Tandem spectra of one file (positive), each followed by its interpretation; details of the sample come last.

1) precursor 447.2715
(114.0933,0.08) | (160.0935,0.07) | (162.0740,0.08) | (169.0983,0.07) | (199.1471,0.11) <C15H19+> | (227.1390,0.10) <C14H20NaO+> | (227.1762,0.08) | (236.1624,0.08) | (239.1787,0.08) <C18H23+> | (250.1750,0.07) | (267.1733,0.07) <C17H24NaO+> | (287.2121,0.07) | (303.1929,0.07) | (319.2339,0.08) | (337.2501,0.08) <C22H34NaO+> | (355.2599,0.15) | (445.2470,0.11) | (447.2705,1.00) <C24H40NaO6+ (precursor)>
Ion formula probably C24H40NaO6+. This scan alone may not settle the call. (p = 0.81). It comes off at 254 s.
Possible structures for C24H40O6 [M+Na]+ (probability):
CC(CCC(=O)O)C1CCC2C3C(O)C(O)C4CC(O)CCC4(C)C3CC(O)C12C 8%
4,5-di-O-acetyl hygrophorone A14, CCCCCCCCCCCCCCC(OC(C)=O)C1(O)C(=O)C=CC1OC(C)=O 6%
1beta-Hydroxycholic acid, CC(CCC(=O)O)C1CCC2C3C(O)CC4CC(O)CC(O)C4(C)C3CC(O)C12C 4%
none of these 82%

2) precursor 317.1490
(105.0344,0.19) <C7H5O+> | (146.0584,0.12) <C9H8NO+> | (149.0597,0.11) <C9H9O2+> | (211.0896,0.10) | (213.0986,0.10) | (226.1207,0.11) <C15H16NO+> | (227.1198,0.16) | (229.1318,1.00) <C14H17N2O+> | (230.1371,0.17) | (240.0885,0.35) | (241.0976,0.16) <C14H13N2O2+> | (243.1508,0.12) | (254.1068,0.11) | (255.1105,0.24) <C15H15N2O2+> | (257.1295,0.58) <C15H17N2O2+> | (258.1268,0.19) | (271.1430,0.25) <C16H19N2O2+> | (290.1574,0.12)
Ion formula probably C17H21N2O4+. (p = 0.57). It comes off at 273 s.

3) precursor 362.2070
(100.0771,0.05) | (114.0566,0.09) | (116.0695,0.07) <C5H10NO2+> | (120.0796,1.00) <C8H10N+> | (121.0816,0.08) | (131.0495,0.04) | (144.0774,0.03) | (158.0604,0.03) | (160.0729,0.03) | (197.1298,0.03) | (201.1381,0.26) <C13H17N2+> | (202.1242,0.15) | (230.1155,0.12) <C14H16NO2+> | (245.1019,0.04) | (247.1435,0.50) <C14H19N2O2+> | (248.1455,0.04) | (263.1378,0.07) <C14H19N2O3+> | (345.1804,0.10) <C19H25N2O4+>
Tentatively Val-Phe-Pro, CC(C)C(N)C(=O)NC(Cc1ccccc1)C(=O)N1CCCC1C(=O)O or a related isomer (C19H27N3O4, [M+H]+). Likely class: Carboxylic acids and derivatives. (p = 0.52). It comes off at 177 s.
Possible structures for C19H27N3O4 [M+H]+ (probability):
Val-Phe-Pro, CC(C)C(N)C(=O)NC(Cc1ccccc1)C(=O)N1CCCC1C(=O)O 7%
Phe-Val-Pro, CC(C)C(NC(=O)C(N)Cc1ccccc1)C(=O)N1CCCC1C(=O)O 5%
none of these 88%

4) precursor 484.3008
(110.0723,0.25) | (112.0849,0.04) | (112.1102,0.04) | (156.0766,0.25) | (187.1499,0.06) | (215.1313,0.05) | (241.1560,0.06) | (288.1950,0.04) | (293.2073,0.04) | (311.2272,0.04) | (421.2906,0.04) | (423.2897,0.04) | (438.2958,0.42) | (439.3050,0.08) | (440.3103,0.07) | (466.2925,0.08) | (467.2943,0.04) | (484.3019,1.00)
Mass differences fit H2O to 466.2925, CO2 to 440.3103, CH2O2 to 438.2958. Candidate ion formulas, none certain: C24H42N3O7+ (score 0.52, explains 88%). If right, neutral C24H41N3O7, [M+H]+. If C24H42N3O7+: main product ions: 466.2925 C24H40N3O6+, 440.3103 C23H42N3O5+, 438.2958 C23H40N3O5+, 288.1950 C18H26NO2+, 156.0766 C6H10N3O2+, 112.1102 C7H14N+, 112.0849 C5H10N3+. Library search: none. It comes off at 226 s.

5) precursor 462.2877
(102.0567,0.05) | (104.0524,0.42) <C4H10NS+> | (125.0949,0.09) <C8H13O+> | (129.1024,0.22) | (130.0860,0.18) <C6H12NO2+> | (133.0315,1.00) <C5H9O2S+> | (136.0791,0.09) <C5H14NOS+> | (147.1107,0.17) | (150.0579,0.86) <C5H12NO2S+> | (151.1116,0.06) <C10H15O+> | (157.1364,0.05) | (189.1111,0.06) <C9H17O4+> | (190.1114,0.05) | (267.1058,0.05) | (277.2152,0.11) | (301.2127,0.07) <C20H29O2+> | (323.2297,0.05) | (423.3224,0.10)
Ion formula probably C23H44NO6S+. This scan alone may not settle the call. (p = 0.78). It comes off at 231 s.

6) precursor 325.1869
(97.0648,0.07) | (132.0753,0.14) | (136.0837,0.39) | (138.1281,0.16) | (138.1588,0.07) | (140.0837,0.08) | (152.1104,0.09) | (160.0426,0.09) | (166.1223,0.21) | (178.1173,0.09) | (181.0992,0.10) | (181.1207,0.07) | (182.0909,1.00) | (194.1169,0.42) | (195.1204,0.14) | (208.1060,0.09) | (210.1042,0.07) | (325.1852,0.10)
Low-mass fragments fit 138.1281 C9H16N+. Candidate ion formulas, none certain: C15H25N4O4+ (score 0.49, explains 78%). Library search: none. It comes off at 156 s.

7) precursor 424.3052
(133.1019,0.16) <C10H13+> | (157.1000,0.14) <C12H13+> | (159.1175,0.13) <C12H15+> | (161.1313,0.13) <C12H17+> | (183.1154,0.13) <C14H15+> | (185.1309,0.16) <C14H17+> | (245.1535,0.15) | (253.1955,0.18) | (271.2018,0.22) | (353.2470,0.44) <C24H33O2+> | (354.2498,0.16) | (370.2730,0.15) <C24H36NO2+> | (371.2575,0.23) <C24H35O3+> | (388.2819,0.27) <C24H38NO3+> | (389.2888,0.18) | (406.2931,0.52) <C24H40NO4+> | (422.2886,0.18) | (424.3051,1.00) <C24H42NO5+ (precursor)>
Ion formula probably C24H42NO5+. Likely class: Steroids and steroid derivatives. (p = 0.85). It comes off at 222 s.
Possible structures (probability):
3-alpha-7-beta-12-keto, CC(CCC(=O)O)C1CCC2C3C(O)CC4CC(O)CCC4(C)C3CC(=O)C12C as [M+NH4]+ 11%
7-Ketodeoxycholic acid, CC(CCC(=O)O)C1CCC2C3C(=O)CC4CC(O)CCC4(C)C3CC(O)C12C as [M+NH4]+ 7%
CC(CCC(=O)O)C1CCC2C3C(O)CC4CC(O)CC(N)C4(C)C3CC(O)C12C as [M+H]+ 6%
none of these 76%

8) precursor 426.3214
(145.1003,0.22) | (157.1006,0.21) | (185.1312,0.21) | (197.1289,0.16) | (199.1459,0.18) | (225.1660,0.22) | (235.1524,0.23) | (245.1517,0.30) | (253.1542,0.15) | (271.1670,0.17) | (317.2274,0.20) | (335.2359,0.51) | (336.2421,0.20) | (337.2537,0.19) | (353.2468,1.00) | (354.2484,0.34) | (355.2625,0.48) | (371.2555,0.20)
Ion formula C24H44NO5+; adduct and structure open. Some main peaks are unassigned, so the spectrum may be mixed. It comes off at 292 s.

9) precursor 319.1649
(106.0679,0.14) | (107.0726,0.08) | (110.0649,0.09) | (120.0817,0.12) <C8H10N+> | (124.0401,0.08) <C6H6NO2+> | (126.0924,0.07) | (134.0585,0.26) <C8H8NO+> | (135.0663,0.19) | (148.0744,1.00) <C9H10NO+> | (150.0879,0.13) | (166.0864,0.28) <C9H12NO2+> | (176.0667,0.13) | (194.0827,0.49) | (194.1151,0.10) <C11H16NO2+> | (195.0833,0.07) | (216.1367,0.09) <C14H18NO+> | (242.1292,0.10) | (300.2059,0.08)
C17H23N2O4+; most likely C17H22N2O4 as [M+H]+. No structure assigned. This scan alone may not settle the call. (p = 0.74). It comes off at 229 s.

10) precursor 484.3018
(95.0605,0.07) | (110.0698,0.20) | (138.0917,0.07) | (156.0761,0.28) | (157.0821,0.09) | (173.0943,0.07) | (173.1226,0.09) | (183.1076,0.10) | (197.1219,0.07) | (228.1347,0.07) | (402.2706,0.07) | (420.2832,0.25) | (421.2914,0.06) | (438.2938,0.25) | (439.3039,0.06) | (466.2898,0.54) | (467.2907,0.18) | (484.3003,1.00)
Mass differences fit H2O to 466.2898, CH2O2 to 438.2938, CH2O2 + H2O to 420.2832. Low-mass fragments fit 95.0605 C5H7N2+. No formula scored well. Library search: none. It comes off at 230 s.

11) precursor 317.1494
(110.0601,0.07) <C6H8NO+> | (124.0764,0.08) <C7H10NO+> | (148.0763,0.16) <C9H10NO+> | (149.0594,0.10) <C9H9O2+> | (150.0922,0.09) <C9H12NO+> | (166.0860,0.08) <C9H12NO2+> | (185.1117,0.08) | (194.0797,0.13) <C10H12NO3+> | (201.1389,0.12) <C13H17N2+> | (214.1085,0.11) | (227.1184,0.09) <C14H15N2O+> | (228.1213,0.16) <C11H18NO4+> | (229.1320,1.00) <C14H17N2O+> | (230.1346,0.14) | (244.1337,0.09) <C15H18NO2+> | (255.1133,0.13) <C15H15N2O2+> | (257.1304,0.60) | (271.1465,0.09)
C17H21N2O4+; most likely C17H20N2O4 as [M+H]+. No structure assigned. (p = 0.76). It comes off at 236 s.

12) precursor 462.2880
(99.0807,0.07) <C6H11O+> | (104.0532,0.65) <C4H10NS+> | (120.0816,0.06) <C8H10N+> | (125.0972,0.12) | (130.0832,0.08) | (133.0314,0.93) <C5H9O2S+> | (135.1156,0.06) <C10H15+> | (147.1148,0.14) <C11H15+> | (150.0576,1.00) <C5H12NO2S+> | (152.0567,0.08) | (161.1348,0.07) <C9H21S+> | (183.0789,0.06) <C13H11O+> | (189.1127,0.11) <C9H17O4+> | (229.1575,0.07) <C16H21O+> | (260.2130,0.05) | (272.1689,0.07) <C14H26NO2S+> | (277.2161,0.13) | (323.2293,0.08)
Ion formula probably C23H44NO6S+. (p = 0.52). It comes off at 229 s.

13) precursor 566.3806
(121.0996,0.14) <C9H13+> | (176.1034,0.13) | (253.1566,0.12) <C18H21O+> | (319.2444,0.25) <C17H35O5+> | (337.2543,0.71) <C17H37O6+> | (338.2598,0.13) | (355.2616,0.13) <C24H35O2+> | (414.3053,0.13) | (470.3383,0.12) <C28H44N3O3+> | (484.3106,0.12) | (495.3198,1.00) <C30H43N2O4+> | (496.3203,0.33) | (513.3292,0.23) <C30H45N2O5+> | (530.3585,0.18) <C30H48N3O5+> | (547.3354,0.11) | (548.3858,0.18) | (564.3438,0.15) | (566.3740,0.17) <C30H52N3O7+ (precursor)>
Likely Citrulline-CA, CC(CCC(=O)NC(CCCNC(N)=O)C(=O)O)C1CCC2C3C(O)CC4CC(O)CCC4(C)C3CC(O)C12C or a close isomer (C30H51N3O7, [M+H]+). Likely class: Steroids and steroid derivatives. (p = 0.81). It comes off at 275 s.
Possible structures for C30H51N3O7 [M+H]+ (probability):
Citrulline-CA, CC(CCC(=O)NC(CCCNC(N)=O)C(=O)O)C1CCC2C3C(O)CC4CC(O)CCC4(C)C3CC(O)C12C 26%
none of these 74%

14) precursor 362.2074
(86.0935,0.11) | (100.0748,0.14) <C5H10NO+> | (116.0715,0.39) <C5H10NO2+> | (120.0801,1.00) <C8H10N+> | (121.0806,0.10) | (131.0501,0.09) <C9H7O+> | (146.0562,0.10) <C4H8N3O3+> | (175.1199,0.08) | (198.1117,0.07) <C10H16NO3+> | (201.1393,0.41) <C13H17N2+> | (202.1245,0.13) | (225.1207,0.07) <C11H17N2O3+> | (230.1176,0.29) <C14H16NO2+> | (238.0849,0.07) | (247.1447,0.44) <C14H19N2O2+> | (248.1431,0.18) <C18H18N+> | (263.1364,0.27) <C14H19N2O3+> | (345.1829,0.19)
Tentatively Val-Phe-Pro, CC(C)C(N)C(=O)NC(Cc1ccccc1)C(=O)N1CCCC1C(=O)O or a related isomer (C19H27N3O4, [M+H]+). Likely class: Carboxylic acids and derivatives. (p = 0.52). It comes off at 180 s.
Possible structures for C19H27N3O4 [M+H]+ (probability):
Val-Phe-Pro, CC(C)C(N)C(=O)NC(Cc1ccccc1)C(=O)N1CCCC1C(=O)O 7%
Phe-Val-Pro, CC(C)C(NC(=O)C(N)Cc1ccccc1)C(=O)N1CCCC1C(=O)O 5%
none of these 88%

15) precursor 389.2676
(105.0696,0.21) <C8H9+> | (131.0846,0.20) <C10H11+> | (133.1002,0.31) <C10H13+> | (135.1172,0.25) <C10H15+> | (145.1010,0.34) <C11H13+> | (147.1167,0.29) <C11H15+> | (159.1158,0.77) <C12H15+> | (161.1321,0.25) <C12H17+> | (173.1320,0.29) <C13H17+> | (177.1273,0.19) <C12H17O+> | (185.1328,0.20) <C14H17+> | (187.1476,0.16) <C14H19+> | (199.1482,0.38) <C15H19+> | (213.1633,0.26) <C16H21+> | (337.2526,0.29) | (353.2444,0.25) <C24H33O2+> | (355.2619,1.00) | (373.2717,0.29)
Ion formula C24H37O4+; adduct and structure open. Likely class: Steroids and steroid derivatives. (p = 0.99). It comes off at 297 s.

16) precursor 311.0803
(92.0497,0.09) <C6H6N+ (piece *c1ccc(N)cc1)> | (93.0526,0.02) | (99.0548,0.02) | (108.0443,0.43) <C6H6NO+> | (127.0485,0.03) | (141.0526,0.07) | (154.0601,0.17) <C6H8N3O2+ (piece *Nc1cc(OC)nc(OC)n1)> | (155.0675,0.05) | (156.0113,0.26) <C6H6NO2S+ (piece *S(=O)(=O)c1ccc(N)cc1)> | (156.0762,1.00) <C6H10N3O2+ (piece *Nc1cc(OC)nc(OC)n1)> | (157.0475,0.03) | (157.0780,0.08) | (173.0572,0.15) | (174.0609,0.02) | (218.0222,0.12) <C6H8N3O4S+ (piece *S(=O)(=O)Nc1cc(OC)nc(OC)n1)> | (230.0791,0.05) | (245.1023,0.15) <C12H13N4O2+> | (311.0805,0.11) <C12H15N4O4S+ (precursor)>
Likely Sulfadimethoxine, COc1cc(NS(=O)(=O)c2ccc(N)cc2)nc(OC)n1 (C12H14N4O4S, [M+H]+). Likely class: Benzene and substituted derivatives. (p = 0.78). It comes off at 231 s.
Possible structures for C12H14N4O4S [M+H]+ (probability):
Sulfadimethoxine, COc1cc(NS(=O)(=O)c2ccc(N)cc2)nc(OC)n1 78%
sulphamoprine, COc1cc(OC)nc(NS(=O)(=O)c2ccc(N)cc2)n1 9%
Sulfadoxine, COc1ncnc(NS(=O)(=O)c2ccc(N)cc2)c1OC 5%
none of these 8%

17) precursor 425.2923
(145.0999,0.27) <C11H13+> | (147.1156,0.24) <C11H15+> | (157.1001,0.44) <C12H13+> | (159.1156,0.63) <C12H15+> | (171.1189,0.24) | (197.1296,0.28) <C15H17+> | (209.1346,0.22) | (211.1513,0.28) | (229.1576,0.39) <C16H21O+> | (239.1782,0.28) | (243.1361,0.33) | (253.1877,0.24) | (335.2400,0.58) <C17H35O6+> | (353.2453,1.00) <C24H33O2+> | (354.2517,0.24) | (369.2420,0.27) | (371.2596,0.81) <C24H35O3+> | (372.2607,0.29)
Ion formula probably C24H41O6+. Likely class: Steroids and steroid derivatives. (p = 0.66). It comes off at 270 s.

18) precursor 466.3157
(107.0851,0.16) <C8H11+> | (121.0394,0.39) | (137.0443,0.22) <C4H9O5+> | (139.0493,1.00) | (149.0951,0.16) <C10H13O+> | (155.0837,0.22) <C12H11+> | (163.1115,0.19) <C11H15O+> | (197.1330,0.16) <C15H17+> | (211.1532,0.21) | (213.1647,0.24) <C16H21+> | (227.1445,0.16) | (255.1722,0.16) <C18H23O+> | (291.2082,0.18) | (319.2448,0.16) <C17H35O5+> | (337.2505,0.51) <C24H33O+> | (351.1840,0.18) | (412.2836,0.33) <C26H38NO3+> | (449.2647,0.28)
Ion formula probably C26H44NO6+. Likely class: Steroids and steroid derivatives. (p = 0.80). It comes off at 263 s.

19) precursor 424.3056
(120.0790,0.23) <C8H10N+> | (131.0850,0.20) <C10H11+> | (143.0849,0.40) <C11H11+> | (145.1040,0.21) | (157.1017,0.20) <C12H13+> | (159.1152,0.25) <C12H15+> | (171.1158,0.20) <C13H15+> | (185.1321,0.27) <C14H17+> | (189.1244,0.19) <C13H17O+> | (199.1470,0.28) <C15H19+> | (253.1974,0.28) | (327.1344,0.28) | (353.2481,1.00) <C24H33O2+> | (370.2700,0.42) <C24H36NO2+> | (388.2814,0.48) <C24H38NO3+> | (406.2962,0.55) <C24H40NO4+> | (407.2991,0.27) | (424.3062,0.44) <C24H42NO5+ (precursor)>
Ion formula probably C24H42NO5+. Likely class: Steroids and steroid derivatives. (p = 0.78). It comes off at 226 s.
Possible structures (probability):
CC(CCC(=O)O)C1CCC2C3C(O)CC4CC(O)CC(N)C4(C)C3CC(O)C12C as [M+H]+ 5%
7-Ketodeoxycholic acid, CC(CCC(=O)O)C1CCC2C3C(=O)CC4CC(O)CCC4(C)C3CC(O)C12C as [M+NH4]+ 4%
3-alpha-7-beta-12-keto, CC(CCC(=O)O)C1CCC2C3C(O)CC4CC(O)CCC4(C)C3CC(=O)C12C as [M+NH4]+ 3%
none of these 88%

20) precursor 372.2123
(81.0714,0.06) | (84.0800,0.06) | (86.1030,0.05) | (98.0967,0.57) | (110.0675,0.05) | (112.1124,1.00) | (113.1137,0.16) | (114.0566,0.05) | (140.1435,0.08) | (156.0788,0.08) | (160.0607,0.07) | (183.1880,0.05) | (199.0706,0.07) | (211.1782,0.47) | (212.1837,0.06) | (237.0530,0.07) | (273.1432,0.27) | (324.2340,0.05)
Low-mass fragments fit 140.1435 C9H18N+, 112.1124 C7H14N+, 98.0967 C6H12N+, 84.0800 C5H10N+. Candidate ion formulas, none certain: C17H30N3O6+ (score 0.14, explains 64%). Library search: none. It comes off at 169 s.

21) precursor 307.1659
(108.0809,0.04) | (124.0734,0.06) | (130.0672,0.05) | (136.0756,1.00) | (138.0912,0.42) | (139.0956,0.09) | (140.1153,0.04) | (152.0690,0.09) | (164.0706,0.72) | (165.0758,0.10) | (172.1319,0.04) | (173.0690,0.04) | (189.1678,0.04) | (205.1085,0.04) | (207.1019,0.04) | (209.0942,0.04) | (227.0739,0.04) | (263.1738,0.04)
Candidate ion formulas, none certain: C16H23N2O4+ (score 0.10, explains 76%). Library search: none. It comes off at 198 s.

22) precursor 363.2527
(105.0684,0.22) <C8H9+> | (119.0840,0.22) <C9H11+> | (121.1017,0.28) <C9H13+> | (133.1008,0.30) <C10H13+> | (145.1008,0.44) <C11H13+> | (147.1157,0.53) <C11H15+> | (157.1010,0.27) <C12H13+> | (159.1174,0.55) <C12H15+> | (161.1313,0.47) <C12H17+> | (171.1161,0.35) <C13H15+> | (173.1316,0.33) <C13H17+> | (251.1787,0.43) <C19H23+> | (253.1946,1.00) <C19H25+> | (254.1980,0.21) | (271.2053,0.22) <C19H27O+> | (281.2232,0.42) <C21H29+> | (299.2348,0.32) <C21H31O+> | (327.2307,0.70) <C22H31O2+>
C22H35O4+; most likely C22H34O4 as [M+H]+. No structure assigned. Likely class: Steroids and steroid derivatives. (p = 0.80). It comes off at 265 s.
Possible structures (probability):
Dinorhyocholic acid, CC(C(=O)O)C1CCC2C3C(O)C(O)C4CC(O)CCC4(C)C3CCC12C as [M+H-H2O]+ 12%
CC1C(=O)OC2CC3C4CCC5CC(O)C(O)CC5(C)C4CCC3(C)C21 as [M+H]+ 9%
CC(C(=O)O)C1CCC2C3CCC4CC(O)CCC4(C)C3C(=O)CC12C as [M+H]+ 8%
Dinoravicholic acid, CC(C(=O)O)C1C(O)CC2C3C(O)CC4CC(O)CCC4(C)C3CCC21C as [M+H-H2O]+ 7%
none of these 64%

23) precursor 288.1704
(129.0696,0.26) <C10H9+> | (144.0773,0.05) <C5H10N3O2+> | (156.0802,1.00) <C11H10N+> | (156.1174,0.08) | (157.0835,0.14) | (159.1088,0.05) | (167.0726,0.14) | (168.0816,0.60) <C12H10N+> | (169.0870,0.16) | (170.0593,0.06) <C11H8NO+> | (170.0999,0.06) | (182.0767,0.05) | (183.0914,0.97) <C12H11N2+> | (184.0924,0.20) | (185.1069,0.11) <C12H13N2+> | (229.0968,0.22) <C13H13N2O2+> | (230.0997,0.07) | (230.1511,0.05) <C15H20NO+>
Ion formula probably C16H22N3O2+. (p = 0.62). It comes off at 157 s.

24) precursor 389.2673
(119.0851,0.39) <C9H11+> | (133.1006,0.27) <C10H13+> | (143.0860,0.26) <C11H11+> | (145.1006,0.65) <C11H13+> | (157.1013,0.42) <C12H13+> | (159.1165,0.36) <C12H15+> | (169.1002,0.34) <C13H13+> | (185.1311,0.33) <C14H17+> | (197.1318,0.47) <C15H17+> | (199.1477,0.43) <C15H19+> | (209.1302,0.25) <C16H17+> | (211.1476,0.53) <C16H19+> | (225.1637,0.48) <C17H21+> | (229.1575,0.35) <C16H21O+> | (247.1685,0.32) <C16H23O2+> | (335.2357,0.53) <C24H31O+> | (353.2464,1.00) <C24H33O2+> | (371.2570,0.52) <C24H35O3+>
Likely CC(CCC(=O)O)C1CCC2C3C(O)C(O)C4CC(O)CCC4(C)C3CC(O)C12C or a close isomer (C24H40O6, [M+H-2H2O]+). Likely class: Steroids and steroid derivatives. (p = 0.81). It comes off at 283 s.
Possible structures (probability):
3beta,7alpha,12alpha-Trihydroxychol-5-en-24-oic Acid, CC(CCC(=O)O)C1CCC2C3C(O)C=C4CC(O)CCC4(C)C3CC(O)C12C as [M+H-H2O]+ 11%
CC(CCC(=O)O)C1CCC2C3C(O)C(O)C4CC(O)CCC4(C)C3CC(O)C12C as [M+H-2H2O]+ 5%
CC(CCC(=O)O)C1CCC2C3C(=O)C(O)C4CC(O)CCC4(C)C3CCC12C as [M+H-H2O]+ 4%
none of these 80%

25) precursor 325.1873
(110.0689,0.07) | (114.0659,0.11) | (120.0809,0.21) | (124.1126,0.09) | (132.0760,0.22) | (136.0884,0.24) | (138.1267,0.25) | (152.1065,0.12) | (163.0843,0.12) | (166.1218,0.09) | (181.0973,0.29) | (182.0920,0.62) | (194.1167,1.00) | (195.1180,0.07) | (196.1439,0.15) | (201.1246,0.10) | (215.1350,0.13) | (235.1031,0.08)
Mass differences fit C5H7NO3 to 196.1439. Low-mass fragments fit 124.1126 C8H14N+. No formula scored well. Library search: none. It comes off at 158 s.

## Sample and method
Source: Mus musculus
Instrument: impact
Health: healthy
Extract: methanol-water (1:1)
Material: caecum tissue
Method: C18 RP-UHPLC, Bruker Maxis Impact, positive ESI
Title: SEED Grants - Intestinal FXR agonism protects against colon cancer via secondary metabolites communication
